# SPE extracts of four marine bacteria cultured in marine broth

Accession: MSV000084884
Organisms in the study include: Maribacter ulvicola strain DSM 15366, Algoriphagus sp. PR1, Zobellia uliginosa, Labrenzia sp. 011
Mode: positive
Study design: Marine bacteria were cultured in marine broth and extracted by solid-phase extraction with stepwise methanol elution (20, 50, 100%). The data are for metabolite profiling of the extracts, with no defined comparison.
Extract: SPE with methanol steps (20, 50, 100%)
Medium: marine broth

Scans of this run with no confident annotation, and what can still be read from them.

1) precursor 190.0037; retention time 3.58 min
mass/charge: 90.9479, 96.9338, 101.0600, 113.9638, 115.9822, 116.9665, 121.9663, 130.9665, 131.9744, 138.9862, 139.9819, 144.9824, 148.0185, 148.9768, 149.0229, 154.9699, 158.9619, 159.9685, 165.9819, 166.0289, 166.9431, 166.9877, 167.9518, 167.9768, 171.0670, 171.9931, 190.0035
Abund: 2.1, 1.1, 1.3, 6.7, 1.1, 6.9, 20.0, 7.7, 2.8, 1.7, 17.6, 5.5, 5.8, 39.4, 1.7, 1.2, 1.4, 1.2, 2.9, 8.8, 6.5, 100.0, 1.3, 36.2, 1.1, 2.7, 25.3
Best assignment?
Likely inorganic or metal-containing ion. Confidence 0.80.

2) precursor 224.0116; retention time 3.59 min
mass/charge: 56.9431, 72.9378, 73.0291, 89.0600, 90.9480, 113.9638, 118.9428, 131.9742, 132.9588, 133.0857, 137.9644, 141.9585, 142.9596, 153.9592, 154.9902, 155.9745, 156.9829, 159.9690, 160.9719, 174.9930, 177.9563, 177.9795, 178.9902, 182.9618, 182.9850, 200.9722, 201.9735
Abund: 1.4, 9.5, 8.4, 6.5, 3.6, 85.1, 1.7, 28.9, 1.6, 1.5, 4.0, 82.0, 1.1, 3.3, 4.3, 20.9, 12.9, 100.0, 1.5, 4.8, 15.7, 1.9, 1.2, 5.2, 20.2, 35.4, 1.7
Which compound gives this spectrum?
Likely inorganic or metal-containing ion. Confidence 0.80.

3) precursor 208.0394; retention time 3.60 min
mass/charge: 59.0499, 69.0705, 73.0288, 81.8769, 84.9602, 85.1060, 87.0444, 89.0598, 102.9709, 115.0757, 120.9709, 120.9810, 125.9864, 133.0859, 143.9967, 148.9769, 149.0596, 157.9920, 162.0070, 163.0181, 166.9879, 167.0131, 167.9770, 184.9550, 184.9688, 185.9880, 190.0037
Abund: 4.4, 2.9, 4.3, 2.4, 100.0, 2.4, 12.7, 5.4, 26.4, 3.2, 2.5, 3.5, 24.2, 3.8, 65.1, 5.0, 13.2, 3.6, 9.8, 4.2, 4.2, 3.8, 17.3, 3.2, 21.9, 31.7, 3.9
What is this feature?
Likely inorganic or metal-containing ion. A better scan would help confirm this. Confidence 0.78.

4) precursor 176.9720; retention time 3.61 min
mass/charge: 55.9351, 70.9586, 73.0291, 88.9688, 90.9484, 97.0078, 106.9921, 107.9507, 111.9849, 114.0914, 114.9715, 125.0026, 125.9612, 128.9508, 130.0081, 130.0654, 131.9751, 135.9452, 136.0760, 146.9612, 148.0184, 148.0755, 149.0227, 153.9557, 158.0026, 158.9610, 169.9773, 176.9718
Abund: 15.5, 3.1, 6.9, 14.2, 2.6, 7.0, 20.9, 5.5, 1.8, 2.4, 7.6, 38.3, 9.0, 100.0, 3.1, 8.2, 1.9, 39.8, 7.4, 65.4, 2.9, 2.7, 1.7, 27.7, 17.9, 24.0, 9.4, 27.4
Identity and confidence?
Likely inorganic or metal-containing ion. Confidence 0.80.

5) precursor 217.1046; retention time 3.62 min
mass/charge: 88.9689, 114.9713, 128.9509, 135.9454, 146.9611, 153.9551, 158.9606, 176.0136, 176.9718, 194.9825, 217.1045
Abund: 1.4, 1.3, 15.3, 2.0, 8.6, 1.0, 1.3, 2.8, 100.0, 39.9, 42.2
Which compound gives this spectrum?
Likely inorganic or metal-containing ion. Confidence 0.80.

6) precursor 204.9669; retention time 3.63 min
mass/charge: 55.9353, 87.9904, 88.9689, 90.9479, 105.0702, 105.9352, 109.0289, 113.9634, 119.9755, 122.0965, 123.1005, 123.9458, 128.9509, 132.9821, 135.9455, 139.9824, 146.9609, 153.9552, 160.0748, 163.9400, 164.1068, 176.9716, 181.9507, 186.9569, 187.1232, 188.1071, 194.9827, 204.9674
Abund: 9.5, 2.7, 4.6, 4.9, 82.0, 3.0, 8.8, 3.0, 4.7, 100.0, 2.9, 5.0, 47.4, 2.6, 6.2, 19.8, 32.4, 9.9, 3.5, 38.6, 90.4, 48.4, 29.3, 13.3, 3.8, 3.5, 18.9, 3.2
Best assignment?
Likely iron adduct ion: FeC4H7NO5+. Confidence 0.91.

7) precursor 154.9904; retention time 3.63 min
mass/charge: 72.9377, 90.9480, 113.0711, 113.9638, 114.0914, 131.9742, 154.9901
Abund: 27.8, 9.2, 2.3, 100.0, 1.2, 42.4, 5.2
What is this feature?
Likely inorganic or metal-containing ion. Confidence 0.80.

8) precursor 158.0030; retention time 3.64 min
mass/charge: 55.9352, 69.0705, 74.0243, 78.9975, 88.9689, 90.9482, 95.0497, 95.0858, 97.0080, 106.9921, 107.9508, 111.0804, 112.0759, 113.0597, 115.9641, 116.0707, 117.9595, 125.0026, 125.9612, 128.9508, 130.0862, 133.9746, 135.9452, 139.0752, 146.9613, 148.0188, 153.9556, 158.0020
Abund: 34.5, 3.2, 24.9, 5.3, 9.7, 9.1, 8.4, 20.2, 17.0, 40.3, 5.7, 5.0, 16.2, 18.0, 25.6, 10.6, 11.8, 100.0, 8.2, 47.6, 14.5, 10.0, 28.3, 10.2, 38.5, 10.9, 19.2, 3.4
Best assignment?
Unassigned.

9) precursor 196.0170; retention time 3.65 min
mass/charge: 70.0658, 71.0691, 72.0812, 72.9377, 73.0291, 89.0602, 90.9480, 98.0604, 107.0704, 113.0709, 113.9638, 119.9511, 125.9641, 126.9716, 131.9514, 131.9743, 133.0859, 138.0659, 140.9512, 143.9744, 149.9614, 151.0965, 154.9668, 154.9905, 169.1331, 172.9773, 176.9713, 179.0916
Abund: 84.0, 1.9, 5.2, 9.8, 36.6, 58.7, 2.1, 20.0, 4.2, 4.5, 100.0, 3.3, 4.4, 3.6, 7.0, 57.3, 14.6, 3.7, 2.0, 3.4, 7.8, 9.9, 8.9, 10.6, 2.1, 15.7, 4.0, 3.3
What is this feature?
Likely iron adduct ion: FeC6H10N3O+. Confidence 0.94.

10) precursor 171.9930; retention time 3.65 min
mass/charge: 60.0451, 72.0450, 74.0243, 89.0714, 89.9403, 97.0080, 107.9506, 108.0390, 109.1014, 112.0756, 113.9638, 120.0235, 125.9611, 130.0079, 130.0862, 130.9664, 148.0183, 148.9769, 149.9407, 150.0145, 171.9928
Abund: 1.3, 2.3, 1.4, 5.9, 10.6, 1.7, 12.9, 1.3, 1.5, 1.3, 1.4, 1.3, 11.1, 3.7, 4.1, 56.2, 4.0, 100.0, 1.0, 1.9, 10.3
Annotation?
Likely inorganic or metal-containing ion. Confidence 0.80.

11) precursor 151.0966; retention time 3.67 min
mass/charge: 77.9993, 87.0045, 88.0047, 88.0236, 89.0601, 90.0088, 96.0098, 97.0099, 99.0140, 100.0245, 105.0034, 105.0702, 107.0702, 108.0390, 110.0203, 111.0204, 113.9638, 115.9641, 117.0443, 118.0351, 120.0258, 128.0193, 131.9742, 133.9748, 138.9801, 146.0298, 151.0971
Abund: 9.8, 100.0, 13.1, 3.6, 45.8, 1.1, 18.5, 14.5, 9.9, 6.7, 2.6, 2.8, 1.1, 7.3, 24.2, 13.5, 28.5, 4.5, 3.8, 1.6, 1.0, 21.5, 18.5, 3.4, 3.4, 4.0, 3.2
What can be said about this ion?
Ion formula C6H15O4+; adduct and structure open. Some main peaks are unassigned, so the spectrum may be mixed.

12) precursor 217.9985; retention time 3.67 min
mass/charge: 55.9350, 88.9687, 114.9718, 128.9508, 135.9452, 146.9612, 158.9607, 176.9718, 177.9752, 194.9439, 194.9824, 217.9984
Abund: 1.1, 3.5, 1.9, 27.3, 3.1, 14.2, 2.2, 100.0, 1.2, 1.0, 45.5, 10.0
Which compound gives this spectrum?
Likely inorganic or metal-containing ion. Confidence 0.80.

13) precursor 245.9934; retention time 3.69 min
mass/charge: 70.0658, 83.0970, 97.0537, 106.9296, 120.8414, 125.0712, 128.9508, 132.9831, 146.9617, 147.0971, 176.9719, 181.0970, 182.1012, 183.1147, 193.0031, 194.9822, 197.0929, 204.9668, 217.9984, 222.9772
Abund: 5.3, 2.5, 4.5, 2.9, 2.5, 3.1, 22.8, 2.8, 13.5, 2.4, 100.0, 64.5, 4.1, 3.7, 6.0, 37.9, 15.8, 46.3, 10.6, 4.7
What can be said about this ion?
Likely inorganic or metal-containing ion. Confidence 0.80.

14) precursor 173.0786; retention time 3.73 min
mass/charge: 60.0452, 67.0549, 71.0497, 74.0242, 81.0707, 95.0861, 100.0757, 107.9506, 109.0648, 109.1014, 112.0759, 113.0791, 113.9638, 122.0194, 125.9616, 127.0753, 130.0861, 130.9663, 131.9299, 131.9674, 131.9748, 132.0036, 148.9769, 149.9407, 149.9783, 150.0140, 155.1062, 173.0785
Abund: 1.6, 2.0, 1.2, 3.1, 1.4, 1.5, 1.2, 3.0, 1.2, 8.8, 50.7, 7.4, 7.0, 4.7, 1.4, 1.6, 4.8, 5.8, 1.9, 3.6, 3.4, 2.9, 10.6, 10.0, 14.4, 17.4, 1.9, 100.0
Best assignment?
Best ion formula, uncertain: C6H14NaO4+. Another ion of the same compound would help confirm this.

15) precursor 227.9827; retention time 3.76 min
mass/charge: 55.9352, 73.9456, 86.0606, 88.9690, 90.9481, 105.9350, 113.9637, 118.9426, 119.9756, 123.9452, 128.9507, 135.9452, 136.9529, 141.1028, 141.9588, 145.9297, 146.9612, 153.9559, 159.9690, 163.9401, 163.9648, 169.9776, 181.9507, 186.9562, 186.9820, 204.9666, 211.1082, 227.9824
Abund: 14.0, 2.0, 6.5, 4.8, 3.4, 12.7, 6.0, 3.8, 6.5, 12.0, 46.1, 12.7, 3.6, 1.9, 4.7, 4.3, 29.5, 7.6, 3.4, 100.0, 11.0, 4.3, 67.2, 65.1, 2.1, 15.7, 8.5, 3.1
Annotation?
Likely inorganic or metal-containing ion. Confidence 0.80.
